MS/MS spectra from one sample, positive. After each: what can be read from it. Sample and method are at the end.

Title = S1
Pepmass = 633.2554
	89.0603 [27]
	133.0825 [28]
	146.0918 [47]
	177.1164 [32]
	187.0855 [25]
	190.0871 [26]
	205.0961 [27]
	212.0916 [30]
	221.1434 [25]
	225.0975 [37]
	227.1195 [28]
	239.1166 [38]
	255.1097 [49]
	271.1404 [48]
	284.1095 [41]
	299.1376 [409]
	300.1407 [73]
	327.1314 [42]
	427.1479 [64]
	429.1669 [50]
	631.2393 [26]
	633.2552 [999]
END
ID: Best ion formula, uncertain: C33H37N4O9+. Confidence 0.66. Retention 4.6 min.

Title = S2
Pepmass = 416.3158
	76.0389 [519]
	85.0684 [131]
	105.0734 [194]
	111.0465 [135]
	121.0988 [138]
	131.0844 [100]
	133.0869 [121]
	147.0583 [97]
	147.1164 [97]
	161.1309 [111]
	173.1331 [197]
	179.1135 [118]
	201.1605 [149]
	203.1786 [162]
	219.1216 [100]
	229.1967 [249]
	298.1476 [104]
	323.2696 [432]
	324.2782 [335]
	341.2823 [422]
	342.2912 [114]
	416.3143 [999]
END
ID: Precursor loses C2H5NO2 to 341.2823. Tentatively Glycolithocholic acid, CC(CCC(=O)NCC(=O)O)C1CCC2C3CCC4CC(O)CCC4(C)C3CCC12C or a related isomer (C26H43NO4, [M+H-H2O]+). Confidence 0.68. Retention 4.5 min.
Ranked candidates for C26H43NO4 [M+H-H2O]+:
Glycolithocholic acid, CC(CCC(=O)NCC(=O)O)C1CCC2C3CCC4CC(O)CCC4(C)C3CCC12C 0.20
none of these 0.80

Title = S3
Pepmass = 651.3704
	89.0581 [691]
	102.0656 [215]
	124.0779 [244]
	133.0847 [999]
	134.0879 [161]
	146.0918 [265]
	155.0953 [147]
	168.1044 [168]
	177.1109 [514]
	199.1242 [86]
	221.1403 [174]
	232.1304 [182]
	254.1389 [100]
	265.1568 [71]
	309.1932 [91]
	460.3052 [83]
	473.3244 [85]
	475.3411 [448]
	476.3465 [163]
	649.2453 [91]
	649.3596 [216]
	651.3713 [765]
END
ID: Precursor loses C6H8O6 to 475.3411. C33H56NaO11+; most likely C33H56O11 as [M+Na]+. No structure assigned. This scan alone may not settle the call. Confidence 0.76. Retention 4.5 min.

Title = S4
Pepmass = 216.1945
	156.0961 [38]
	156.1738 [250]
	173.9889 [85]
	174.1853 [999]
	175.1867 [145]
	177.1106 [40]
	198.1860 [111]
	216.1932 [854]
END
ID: Precursor loses C2H4O2 to 156.1738. Best ion formula, uncertain: C12H26NO2+. Confidence 0.71. Retention 4.6 min.
Ranked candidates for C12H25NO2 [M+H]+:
CC(=O)NCCCCCCCCCCO (in silico) 0.14
none of these 0.86

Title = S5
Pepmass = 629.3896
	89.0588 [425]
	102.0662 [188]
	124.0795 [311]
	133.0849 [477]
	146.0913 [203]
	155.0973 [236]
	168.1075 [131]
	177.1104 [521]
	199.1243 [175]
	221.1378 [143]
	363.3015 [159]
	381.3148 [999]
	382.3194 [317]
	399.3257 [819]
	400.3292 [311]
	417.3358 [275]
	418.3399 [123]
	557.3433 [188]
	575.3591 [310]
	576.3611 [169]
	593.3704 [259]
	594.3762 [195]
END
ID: Precursor loses 2 H2O to 593.3704, 3 H2O to 575.3591. C33H57O11+; most likely C33H56O11 as [M+H]+. No structure assigned. Confidence 0.94. Retention 4.5 min.
Ranked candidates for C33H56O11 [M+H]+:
CC(CC(CC(C)(C)O)OC1OC(C(=O)O)C(O)C(O)C1O)C1CCC2C3C(O)CC4CC(O)CCC4(C)C3CC(O)C12C 0.10
none of these 0.90

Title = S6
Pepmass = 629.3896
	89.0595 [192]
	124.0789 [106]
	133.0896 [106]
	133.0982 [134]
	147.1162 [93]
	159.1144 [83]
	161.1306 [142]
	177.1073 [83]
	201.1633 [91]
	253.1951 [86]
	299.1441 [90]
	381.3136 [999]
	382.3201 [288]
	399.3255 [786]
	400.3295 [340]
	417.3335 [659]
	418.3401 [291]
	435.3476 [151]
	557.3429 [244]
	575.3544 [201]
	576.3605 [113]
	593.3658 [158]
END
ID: Precursor loses 2 H2O to 593.3658, 3 H2O to 575.3544. C33H57O11+; most likely C33H56O11 as [M+H]+. No structure assigned. Confidence 0.83. Retention 4.5 min.

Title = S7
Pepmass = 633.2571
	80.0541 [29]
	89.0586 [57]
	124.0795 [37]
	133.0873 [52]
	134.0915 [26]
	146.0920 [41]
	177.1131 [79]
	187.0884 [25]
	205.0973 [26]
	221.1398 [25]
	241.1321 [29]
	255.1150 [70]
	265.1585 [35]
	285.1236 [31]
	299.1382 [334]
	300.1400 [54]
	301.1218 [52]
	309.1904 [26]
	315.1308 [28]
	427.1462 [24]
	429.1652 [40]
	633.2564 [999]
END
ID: Best ion formula, uncertain: C33H37N4O9+. This spectrum alone may not be enough to confirm it. Confidence 0.58. Retention 4.7 min.

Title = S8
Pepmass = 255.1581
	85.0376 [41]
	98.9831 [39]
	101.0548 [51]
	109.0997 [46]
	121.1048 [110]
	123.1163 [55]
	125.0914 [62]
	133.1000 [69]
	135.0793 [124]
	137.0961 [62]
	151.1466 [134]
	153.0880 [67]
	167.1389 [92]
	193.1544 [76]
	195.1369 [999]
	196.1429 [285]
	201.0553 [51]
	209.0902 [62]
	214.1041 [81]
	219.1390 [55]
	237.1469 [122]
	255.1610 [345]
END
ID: Precursor loses H2O to 237.1469, C2H4O2 to 195.1369. C14H23O4+; most likely C14H22O4 as [M+H]+. No structure assigned. Confidence 0.83. Retention 4.6 min.

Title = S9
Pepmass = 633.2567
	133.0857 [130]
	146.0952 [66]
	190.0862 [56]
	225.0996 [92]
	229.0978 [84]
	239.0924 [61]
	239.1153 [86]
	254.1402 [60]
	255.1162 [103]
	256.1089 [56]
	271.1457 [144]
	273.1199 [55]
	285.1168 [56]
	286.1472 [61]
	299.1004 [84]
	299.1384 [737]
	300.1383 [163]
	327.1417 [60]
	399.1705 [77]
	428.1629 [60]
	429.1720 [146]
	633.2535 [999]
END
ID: Best ion formula, uncertain: C33H37N4O9+. This spectrum alone may not be enough to confirm it. Confidence 0.61. Retention 4.6 min.

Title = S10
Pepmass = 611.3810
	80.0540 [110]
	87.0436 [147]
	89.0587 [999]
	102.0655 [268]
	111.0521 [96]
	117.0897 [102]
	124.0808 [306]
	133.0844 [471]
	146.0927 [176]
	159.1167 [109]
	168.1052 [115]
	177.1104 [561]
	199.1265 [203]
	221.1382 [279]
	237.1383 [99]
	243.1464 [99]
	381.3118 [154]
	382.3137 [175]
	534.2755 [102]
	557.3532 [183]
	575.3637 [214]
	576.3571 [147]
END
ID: Best ion formula, uncertain: C33H55O10+. This scan alone may not settle the call. Confidence 0.82. Retention 4.5 min.

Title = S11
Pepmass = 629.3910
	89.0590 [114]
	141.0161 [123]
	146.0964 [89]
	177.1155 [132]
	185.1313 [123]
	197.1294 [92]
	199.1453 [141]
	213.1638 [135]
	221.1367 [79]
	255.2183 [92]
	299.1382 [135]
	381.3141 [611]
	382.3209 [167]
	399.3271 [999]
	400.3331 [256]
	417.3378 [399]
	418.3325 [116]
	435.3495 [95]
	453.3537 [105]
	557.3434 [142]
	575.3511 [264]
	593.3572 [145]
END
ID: Precursor loses C6H8O6 to 453.3537. C33H57O11+; most likely C33H56O11 as [M+H]+. No structure assigned. Likely class: Steroids and steroid derivatives. Confidence 0.83. Retention 4.5 min.

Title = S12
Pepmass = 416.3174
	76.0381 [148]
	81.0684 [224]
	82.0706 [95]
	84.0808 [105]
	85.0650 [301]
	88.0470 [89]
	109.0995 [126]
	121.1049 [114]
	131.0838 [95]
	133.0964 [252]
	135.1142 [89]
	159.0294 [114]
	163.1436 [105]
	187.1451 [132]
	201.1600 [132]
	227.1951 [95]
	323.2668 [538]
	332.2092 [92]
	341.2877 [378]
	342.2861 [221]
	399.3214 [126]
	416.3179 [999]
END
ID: Best ion formula, uncertain: C26H42NO3+. Confidence 0.86. Retention 4.5 min.

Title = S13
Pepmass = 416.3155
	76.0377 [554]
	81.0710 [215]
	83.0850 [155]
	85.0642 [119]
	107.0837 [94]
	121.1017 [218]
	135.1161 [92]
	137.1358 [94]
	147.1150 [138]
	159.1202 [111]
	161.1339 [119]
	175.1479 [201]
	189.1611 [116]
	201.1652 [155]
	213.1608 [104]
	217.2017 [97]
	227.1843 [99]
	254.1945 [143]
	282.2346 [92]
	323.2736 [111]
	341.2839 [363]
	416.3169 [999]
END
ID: Precursor loses C2H5NO2 to 341.2839. Tentatively Glycolithocholic acid, CC(CCC(=O)NCC(=O)O)C1CCC2C3CCC4CC(O)CCC4(C)C3CCC12C (C26H43NO4, [M+H-H2O]+). Confidence 0.63. Retention 4.5 min.
Ranked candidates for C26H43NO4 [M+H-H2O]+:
Glycolithocholic acid, CC(CCC(=O)NCC(=O)O)C1CCC2C3CCC4CC(O)CCC4(C)C3CCC12C 0.63
CC(CCC(=O)NCC(=O)O)C1CCC2C3C(O)CC4CCCCC4(C)C3CCC12C (in silico) 0.03
none of these 0.34

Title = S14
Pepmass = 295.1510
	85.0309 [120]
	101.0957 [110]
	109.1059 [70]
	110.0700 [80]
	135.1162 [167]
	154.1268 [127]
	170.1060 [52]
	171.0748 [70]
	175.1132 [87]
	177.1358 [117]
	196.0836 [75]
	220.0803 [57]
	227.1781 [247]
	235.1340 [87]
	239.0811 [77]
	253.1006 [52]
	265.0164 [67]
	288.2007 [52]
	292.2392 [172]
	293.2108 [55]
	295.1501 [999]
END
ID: Best ion formula, uncertain: C14H24NaO5+. This scan alone may not settle the call. Retention 4.4 min.

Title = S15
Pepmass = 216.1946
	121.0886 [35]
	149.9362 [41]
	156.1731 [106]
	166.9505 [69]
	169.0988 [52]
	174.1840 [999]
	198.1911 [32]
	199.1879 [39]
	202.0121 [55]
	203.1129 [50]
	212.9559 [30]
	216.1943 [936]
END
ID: Precursor loses C2H2O to 174.1840, C2H4O2 to 156.1731. Best ion formula, uncertain: C12H26NO2+. Confidence 0.84. Retention 4.6 min.
Ranked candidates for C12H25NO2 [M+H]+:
8-(dimethylamino)octyl acetate, CC(=O)OCCCCCCCCN(C)C 0.20
4-(hexylamino)butyl acetate, CCCCCCNCCCCOC(C)=O 0.12
none of these 0.68

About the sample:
Source: Homo sapiens
Acquired on: maXis
Study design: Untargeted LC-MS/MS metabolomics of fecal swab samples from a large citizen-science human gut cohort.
Clinical group: unhealthy (not otherwise specified)
Extract: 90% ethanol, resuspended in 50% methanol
Material: feces
Dataset: AmericanGut3K dataset
MassIVE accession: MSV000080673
